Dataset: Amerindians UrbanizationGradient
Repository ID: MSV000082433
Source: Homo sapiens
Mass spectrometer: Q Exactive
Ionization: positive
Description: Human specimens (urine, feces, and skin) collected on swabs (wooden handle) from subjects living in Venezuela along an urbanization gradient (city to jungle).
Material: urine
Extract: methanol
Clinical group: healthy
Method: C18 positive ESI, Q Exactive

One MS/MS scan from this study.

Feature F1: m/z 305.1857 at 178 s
95.0857=85 <C7H11+>
124.0759=59 <C7H10NO+>
138.0915=123 <C8H12NO+>
166.0865=205 <C9H12NO2+>
173.1178=72 <C9H17O3+>
180.1021=999 <C10H14NO2+>
181.1055=54
205.1226=56 <C13H17O2+>
245.1655=120 <C15H21N2O+ (loss of C2H4O2)>
305.1854=85 <C17H25N2O3+ (precursor)>
What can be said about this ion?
The ion is C17H25N2O3+. This scan alone may not settle the call. (p = 0.96)
